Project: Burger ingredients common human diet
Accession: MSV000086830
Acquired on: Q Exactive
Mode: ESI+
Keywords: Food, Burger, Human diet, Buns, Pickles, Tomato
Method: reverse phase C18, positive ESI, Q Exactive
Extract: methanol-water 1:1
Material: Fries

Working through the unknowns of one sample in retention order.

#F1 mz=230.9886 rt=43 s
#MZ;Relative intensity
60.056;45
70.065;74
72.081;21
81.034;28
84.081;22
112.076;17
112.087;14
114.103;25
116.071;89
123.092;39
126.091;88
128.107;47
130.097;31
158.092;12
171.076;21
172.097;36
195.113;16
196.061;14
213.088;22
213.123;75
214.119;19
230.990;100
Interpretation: Unassigned.

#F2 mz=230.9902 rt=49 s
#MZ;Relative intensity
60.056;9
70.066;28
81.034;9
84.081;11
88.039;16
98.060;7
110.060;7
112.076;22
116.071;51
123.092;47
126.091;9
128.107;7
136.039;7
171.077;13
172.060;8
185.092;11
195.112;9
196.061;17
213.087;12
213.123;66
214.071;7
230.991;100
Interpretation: Not annotated.

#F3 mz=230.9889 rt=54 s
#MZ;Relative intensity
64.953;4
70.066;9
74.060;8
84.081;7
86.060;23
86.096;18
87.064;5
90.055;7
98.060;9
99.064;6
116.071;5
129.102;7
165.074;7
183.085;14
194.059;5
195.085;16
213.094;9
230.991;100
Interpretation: No annotation.

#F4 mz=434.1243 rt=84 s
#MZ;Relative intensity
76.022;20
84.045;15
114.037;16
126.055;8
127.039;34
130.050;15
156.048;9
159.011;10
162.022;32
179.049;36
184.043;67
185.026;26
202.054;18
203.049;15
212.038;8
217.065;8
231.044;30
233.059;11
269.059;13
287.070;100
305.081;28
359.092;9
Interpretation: Likely formula C16H23N3O9S ([M+H]+, ion C16H24N3O9S+). Likely class: Carboxylic acids and derivatives.
Peak assignments: 76.022 = C2H6NS+; 84.045 = C4H6NO+; 114.037 = C5H8NS+; 126.055 = C6H8NO2+; 127.039 = C6H7O3+; 130.050 = C5H8NO3+; 156.048 = C7H10NOS+; 159.011 = C6H7O3S+; 162.022 = C5H8NO3S+; 184.043 = C8H10NO2S+; 185.026 = C8H9O3S+; 202.054 = C8H12NO3S+; 212.038 = C9H10NO3S+; 231.044 = C8H11N2O4S+; 269.059 = C11H13N2O4S+; 287.070 = C11H15N2O5S+; 305.081 = C11H17N2O6S+; 359.092 = C14H19N2O7S+ (loss of C2H5NO2)

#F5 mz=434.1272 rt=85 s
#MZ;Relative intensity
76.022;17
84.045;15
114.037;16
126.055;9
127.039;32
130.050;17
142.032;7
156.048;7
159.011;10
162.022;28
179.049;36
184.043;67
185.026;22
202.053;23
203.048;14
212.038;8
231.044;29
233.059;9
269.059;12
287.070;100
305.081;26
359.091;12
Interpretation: Low-mass fragments fit 130.050 C5H8NO3+, 84.045 C4H6NO+. Tentative formulas, best first: C21H24NO7S+ 0.33.

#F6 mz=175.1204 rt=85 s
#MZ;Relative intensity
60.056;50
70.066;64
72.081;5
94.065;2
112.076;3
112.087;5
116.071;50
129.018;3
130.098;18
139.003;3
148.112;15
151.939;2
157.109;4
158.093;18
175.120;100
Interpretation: Tentatively Arginine, NC(N)=NCCCC(N)C(=O)O (C6H14N4O2, [M+H]+). Likely class: Carboxylic acids and derivatives.
Candidates for C6H14N4O2 [M+H]+, with the chance of each: 68% Arginine, NC(N)=NCCCC(N)C(=O)O; 32% not listed
Peak assignments: 70.066 = C4H8N+; 72.081 = C4H10N+; 112.087 = C5H10N3+ (loss of CH5NO2); 116.071 = C5H10NO2+ (loss of CH5N3); 130.098 = C5H12N3O+ (loss of CH3NO); 157.109 = C6H13N4O+ (loss of H2O); 158.093 = C6H12N3O2+ (loss of NH3); 175.120 = C6H15N4O2+ precursor

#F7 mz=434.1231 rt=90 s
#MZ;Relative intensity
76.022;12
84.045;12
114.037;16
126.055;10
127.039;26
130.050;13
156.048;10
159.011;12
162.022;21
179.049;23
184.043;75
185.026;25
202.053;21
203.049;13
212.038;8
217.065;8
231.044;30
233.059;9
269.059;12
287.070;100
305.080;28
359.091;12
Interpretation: Likely formula C16H23N3O9S ([M+H]+, ion C16H24N3O9S+). Likely class: Carboxylic acids and derivatives.
Peak assignments: 76.022 = C2H6NS+; 84.045 = C4H6NO+; 114.037 = C5H8NS+; 126.055 = C6H8NO2+; 127.039 = C6H7O3+; 130.050 = C5H8NO3+; 156.048 = C7H10NOS+; 159.011 = C6H7O3S+; 162.022 = C5H8NO3S+; 184.043 = C8H10NO2S+; 185.026 = C8H9O3S+; 202.053 = C8H12NO3S+; 212.038 = C9H10NO3S+; 231.044 = C8H11N2O4S+; 269.059 = C11H13N2O4S+; 287.070 = C11H15N2O5S+; 305.080 = C11H17N2O6S+; 359.091 = C14H19N2O7S+ (loss of C2H5NO2)

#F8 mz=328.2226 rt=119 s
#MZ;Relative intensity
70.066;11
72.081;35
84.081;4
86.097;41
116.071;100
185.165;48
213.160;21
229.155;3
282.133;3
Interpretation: [M+H]+ of C16H29N3O4; a weak lead is Leu-Val-Pro, CC(C)CC(N)C(=O)NC(C(=O)N1CCCC1C(=O)O)C(C)C or something close to it. Likely class: Carboxylic acids and derivatives.
Candidates for C16H29N3O4 [M+H]+, with the chance of each: 10% Ile-Val-Pro, CCC(C)C(N)C(=O)NC(C(=O)N1CCCC1C(=O)O)C(C)C; 8% Val-Ile-Pro, CCC(C)C(NC(=O)C(N)C(C)C)C(=O)N1CCCC1C(=O)O; 6% Leu-Val-Pro, CC(C)CC(N)C(=O)NC(C(=O)N1CCCC1C(=O)O)C(C)C; 4% Val-Leu-Pro, CC(C)CC(NC(=O)C(N)C(C)C)C(=O)N1CCCC1C(=O)O; 72% not listed
Peak assignments: 70.066 = C4H8N+; 72.081 = C4H10N+; 86.097 = C5H12N+; 116.071 = C5H10NO2+; 185.165 = C10H21N2O+; 213.160 = C11H21N2O2+

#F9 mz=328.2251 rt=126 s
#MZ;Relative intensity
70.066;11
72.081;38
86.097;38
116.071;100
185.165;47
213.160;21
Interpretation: [M+H]+ of C16H29N3O4; a weak lead is Leu-Val-Pro, CC(C)CC(N)C(=O)NC(C(=O)N1CCCC1C(=O)O)C(C)C or something close to it. Likely class: Carboxylic acids and derivatives.
Candidates for C16H29N3O4 [M+H]+, with the chance of each: 10% Ile-Val-Pro, CCC(C)C(N)C(=O)NC(C(=O)N1CCCC1C(=O)O)C(C)C; 8% Val-Ile-Pro, CCC(C)C(NC(=O)C(N)C(C)C)C(=O)N1CCCC1C(=O)O; 6% Leu-Val-Pro, CC(C)CC(N)C(=O)NC(C(=O)N1CCCC1C(=O)O)C(C)C; 4% Val-Leu-Pro, CC(C)CC(NC(=O)C(N)C(C)C)C(=O)N1CCCC1C(=O)O; 72% not listed
Peak assignments: 70.066 = C4H8N+; 72.081 = C4H10N+; 86.097 = C5H12N+; 116.071 = C5H10NO2+; 185.165 = C10H21N2O+; 213.160 = C11H21N2O2+

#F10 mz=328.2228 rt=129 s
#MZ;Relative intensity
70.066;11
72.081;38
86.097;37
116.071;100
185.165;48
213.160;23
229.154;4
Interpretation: [M+H]+ of C16H29N3O4; a weak lead is Leu-Val-Pro, CC(C)CC(N)C(=O)NC(C(=O)N1CCCC1C(=O)O)C(C)C or something close to it. Likely class: Carboxylic acids and derivatives.
Candidates for C16H29N3O4 [M+H]+, with the chance of each: 10% Ile-Val-Pro, CCC(C)C(N)C(=O)NC(C(=O)N1CCCC1C(=O)O)C(C)C; 8% Val-Ile-Pro, CCC(C)C(NC(=O)C(N)C(C)C)C(=O)N1CCCC1C(=O)O; 6% Leu-Val-Pro, CC(C)CC(N)C(=O)NC(C(=O)N1CCCC1C(=O)O)C(C)C; 4% Val-Leu-Pro, CC(C)CC(NC(=O)C(N)C(C)C)C(=O)N1CCCC1C(=O)O; 72% not listed
Peak assignments: 70.066 = C4H8N+; 72.081 = C4H10N+; 86.097 = C5H12N+; 116.071 = C5H10NO2+; 185.165 = C10H21N2O+; 213.160 = C11H21N2O2+; 229.154 = C11H21N2O3+ (loss of C5H9NO)

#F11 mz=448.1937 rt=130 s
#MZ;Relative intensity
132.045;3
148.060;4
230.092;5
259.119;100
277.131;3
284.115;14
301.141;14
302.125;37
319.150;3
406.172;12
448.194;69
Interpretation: Tentatively NC1=NC2NCC(CNc3ccc(C(=O)NC(CCC(=O)O)C(=O)O)cc3)NC2C(=O)N1 (C19H25N7O6, [M+H]+). Likely class: Carboxylic acids and derivatives.
Candidates for C19H25N7O6 [M+H]+, with the chance of each: 60% NC1=NC2NCC(CNc3ccc(C(=O)NC(CCC(=O)O)C(=O)O)cc3)NC2C(=O)N1; 40% not listed
Peak assignments: 230.092 = C12H12N3O2+; 302.125 = C14H16N5O3+; 406.172 = C18H24N5O6+ (loss of CH2N2); 448.194 = C19H26N7O6+ precursor

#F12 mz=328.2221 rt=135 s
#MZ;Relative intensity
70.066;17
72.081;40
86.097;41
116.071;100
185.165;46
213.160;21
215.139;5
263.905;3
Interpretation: [M+H]+ of C16H29N3O4; a weak lead is Leu-Val-Pro, CC(C)CC(N)C(=O)NC(C(=O)N1CCCC1C(=O)O)C(C)C or something close to it. Likely class: Carboxylic acids and derivatives.
Candidates for C16H29N3O4 [M+H]+, with the chance of each: 10% Ile-Val-Pro, CCC(C)C(N)C(=O)NC(C(=O)N1CCCC1C(=O)O)C(C)C; 8% Val-Ile-Pro, CCC(C)C(NC(=O)C(N)C(C)C)C(=O)N1CCCC1C(=O)O; 6% Leu-Val-Pro, CC(C)CC(N)C(=O)NC(C(=O)N1CCCC1C(=O)O)C(C)C; 4% Val-Leu-Pro, CC(C)CC(NC(=O)C(N)C(C)C)C(=O)N1CCCC1C(=O)O; 72% not listed
Peak assignments: 70.066 = C4H8N+; 72.081 = C4H10N+; 86.097 = C5H12N+; 116.071 = C5H10NO2+; 185.165 = C10H21N2O+; 213.160 = C11H21N2O2+; 215.139 = C10H19N2O3+

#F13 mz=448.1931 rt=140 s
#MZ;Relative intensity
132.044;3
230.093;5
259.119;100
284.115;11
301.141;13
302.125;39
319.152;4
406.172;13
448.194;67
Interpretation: Tentatively NC1=NC2NCC(CNc3ccc(C(=O)NC(CCC(=O)O)C(=O)O)cc3)NC2C(=O)N1 (C19H25N7O6, [M+H]+). Likely class: Carboxylic acids and derivatives.
Candidates for C19H25N7O6 [M+H]+, with the chance of each: 60% NC1=NC2NCC(CNc3ccc(C(=O)NC(CCC(=O)O)C(=O)O)cc3)NC2C(=O)N1; 40% not listed
Peak assignments: 230.093 = C12H12N3O2+; 302.125 = C14H16N5O3+; 406.172 = C18H24N5O6+ (loss of CH2N2); 448.194 = C19H26N7O6+ precursor

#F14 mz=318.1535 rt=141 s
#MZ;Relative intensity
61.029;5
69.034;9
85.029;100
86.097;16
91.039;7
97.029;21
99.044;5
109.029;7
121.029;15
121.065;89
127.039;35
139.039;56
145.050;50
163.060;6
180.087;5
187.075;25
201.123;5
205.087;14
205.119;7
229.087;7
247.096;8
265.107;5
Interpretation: Likely OCCc1ccc(OC2OC(CO)C(O)C(O)C2O)cc1 or a close isomer (C14H20O7, [M+NH4]+).
Candidates for C14H20O7 [M+NH4]+, with the chance of each: 18% Salidroside, OCC1OC(OCCc2ccc(O)cc2)C(O)C(O)C1O; 13% OCCc1ccc(OC2OC(CO)C(O)C(O)C2O)cc1; 69% not listed
Peak assignments: 61.029 = C2H5O2+; 69.034 = C4H5O+; 85.029 = C4H5O2+; 91.039 = C3H7O3+; 97.029 = C5H5O2+; 99.044 = C5H7O2+; 109.029 = C6H5O2+; 121.029 = C7H5O2+; 121.065 = C8H9O+; 127.039 = C6H7O3+; 139.039 = C7H7O3+; 145.050 = C6H9O4+; 163.060 = C6H11O5+; 180.087 = C6H14NO5+; 187.075 = C12H11O2+; 205.087 = C12H13O3+; 229.087 = C14H13O3+ (loss of H11NO4); 247.096 = C14H15O4+ (loss of H9NO3); 265.107 = C14H17O5+ (loss of 2 H2O + NH3)

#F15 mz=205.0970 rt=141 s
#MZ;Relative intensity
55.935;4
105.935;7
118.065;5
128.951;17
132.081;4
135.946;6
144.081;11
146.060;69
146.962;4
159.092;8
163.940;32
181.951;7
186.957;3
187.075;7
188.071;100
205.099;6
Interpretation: Likely Tryptophan, NC(Cc1c[nH]c2ccccc12)C(=O)O (C11H12N2O2, [M+H]+). Likely class: Indoles and derivatives.
Candidates for C11H12N2O2 [M+H]+, with the chance of each: 82% Tryptophan, NC(Cc1c[nH]c2ccccc12)C(=O)O; 18% not listed
Peak assignments: 118.065 = C8H8N+ from *c1c[nH]c2ccccc12; 132.081 = C9H10N+ from *Cc1c[nH]c2ccccc12; 144.081 = C10H10N+ (loss of CH3NO2); 146.060 = C9H8NO+ (loss of C2H5NO); 159.092 = C10H11N2+ tryptophan immonium; 188.071 = C11H10NO2+ (loss of NH3); 205.099 = C11H13N2O2+ precursor

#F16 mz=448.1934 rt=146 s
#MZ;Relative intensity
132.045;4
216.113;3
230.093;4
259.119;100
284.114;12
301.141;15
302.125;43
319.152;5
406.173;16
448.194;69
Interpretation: Tentatively NC1=NC2NCC(CNc3ccc(C(=O)NC(CCC(=O)O)C(=O)O)cc3)NC2C(=O)N1 (C19H25N7O6, [M+H]+). Likely class: Carboxylic acids and derivatives.
Candidates for C19H25N7O6 [M+H]+, with the chance of each: 60% NC1=NC2NCC(CNc3ccc(C(=O)NC(CCC(=O)O)C(=O)O)cc3)NC2C(=O)N1; 40% not listed
Peak assignments: 132.045 = C8H6NO+; 302.125 = C14H16N5O3+; 319.152 = C14H19N6O3+; 406.173 = C18H24N5O6+ (loss of CH2N2); 448.194 = C19H26N7O6+ precursor

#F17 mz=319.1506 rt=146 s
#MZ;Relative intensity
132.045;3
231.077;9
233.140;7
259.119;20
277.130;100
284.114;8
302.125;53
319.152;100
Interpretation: Best ion formula, uncertain: C14H19N6O3+.
Peak assignments: 231.077 = C12H11N2O3+ (loss of C2H8N4); 233.140 = C12H17N4O+ (loss of C2H2N2O2); 259.119 = C13H15N4O2+ (loss of CH4N2O); 277.130 = C13H17N4O3+ (loss of CH2N2); 284.114 = C14H14N5O2+ (loss of H2O + NH3); 302.125 = C14H16N5O3+ (loss of NH3); 319.152 = C14H19N6O3+ precursor

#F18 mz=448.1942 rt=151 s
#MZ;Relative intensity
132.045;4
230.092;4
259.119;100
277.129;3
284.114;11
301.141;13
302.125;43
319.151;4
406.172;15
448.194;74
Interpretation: Tentatively NC1=NC2NCC(CNc3ccc(C(=O)NC(CCC(=O)O)C(=O)O)cc3)NC2C(=O)N1 (C19H25N7O6, [M+H]+). Likely class: Carboxylic acids and derivatives.
Candidates for C19H25N7O6 [M+H]+, with the chance of each: 60% NC1=NC2NCC(CNc3ccc(C(=O)NC(CCC(=O)O)C(=O)O)cc3)NC2C(=O)N1; 40% not listed
Peak assignments: 230.092 = C12H12N3O2+; 302.125 = C14H16N5O3+; 319.151 = C14H19N6O3+; 406.172 = C18H24N5O6+ (loss of CH2N2); 448.194 = C19H26N7O6+ precursor

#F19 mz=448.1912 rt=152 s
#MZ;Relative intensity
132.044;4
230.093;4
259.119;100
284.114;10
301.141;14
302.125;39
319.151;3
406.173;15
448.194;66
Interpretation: Tentatively NC1=NC2NCC(CNc3ccc(C(=O)NC(CCC(=O)O)C(=O)O)cc3)NC2C(=O)N1 (C19H25N7O6, [M+H]+). Likely class: Carboxylic acids and derivatives.
Candidates for C19H25N7O6 [M+H]+, with the chance of each: 60% NC1=NC2NCC(CNc3ccc(C(=O)NC(CCC(=O)O)C(=O)O)cc3)NC2C(=O)N1; 40% not listed
Peak assignments: 230.093 = C12H12N3O2+; 302.125 = C14H16N5O3+; 406.173 = C18H24N5O6+ (loss of CH2N2); 448.194 = C19H26N7O6+ precursor

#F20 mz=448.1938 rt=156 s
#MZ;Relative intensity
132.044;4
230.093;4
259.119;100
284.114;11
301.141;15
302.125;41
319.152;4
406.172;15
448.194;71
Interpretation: Tentatively NC1=NC2NCC(CNc3ccc(C(=O)NC(CCC(=O)O)C(=O)O)cc3)NC2C(=O)N1 (C19H25N7O6, [M+H]+). Likely class: Carboxylic acids and derivatives.
Candidates for C19H25N7O6 [M+H]+, with the chance of each: 60% NC1=NC2NCC(CNc3ccc(C(=O)NC(CCC(=O)O)C(=O)O)cc3)NC2C(=O)N1; 40% not listed
Peak assignments: 302.125 = C14H16N5O3+; 406.172 = C18H24N5O6+ (loss of CH2N2); 448.194 = C19H26N7O6+ precursor

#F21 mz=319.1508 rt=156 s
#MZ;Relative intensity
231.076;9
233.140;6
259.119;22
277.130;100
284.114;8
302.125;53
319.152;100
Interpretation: Best ion formula, uncertain: C14H19N6O3+.
Peak assignments: 231.076 = C12H11N2O3+ (loss of C2H8N4); 233.140 = C12H17N4O+ (loss of C2H2N2O2); 259.119 = C13H15N4O2+ (loss of CH4N2O); 277.130 = C13H17N4O3+ (loss of CH2N2); 284.114 = C14H14N5O2+ (loss of H2O + NH3); 302.125 = C14H16N5O3+ (loss of NH3); 319.152 = C14H19N6O3+ precursor

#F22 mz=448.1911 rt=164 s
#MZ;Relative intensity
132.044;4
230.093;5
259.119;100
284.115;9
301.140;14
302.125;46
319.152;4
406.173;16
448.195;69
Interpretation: Tentatively NC1=NC2NCC(CNc3ccc(C(=O)NC(CCC(=O)O)C(=O)O)cc3)NC2C(=O)N1 (C19H25N7O6, [M+H]+). Likely class: Carboxylic acids and derivatives.
Candidates for C19H25N7O6 [M+H]+, with the chance of each: 60% NC1=NC2NCC(CNc3ccc(C(=O)NC(CCC(=O)O)C(=O)O)cc3)NC2C(=O)N1; 40% not listed
Peak assignments: 230.093 = C12H12N3O2+; 302.125 = C14H16N5O3+; 319.152 = C14H19N6O3+; 406.173 = C18H24N5O6+ (loss of CH2N2); 448.195 = C19H26N7O6+ precursor
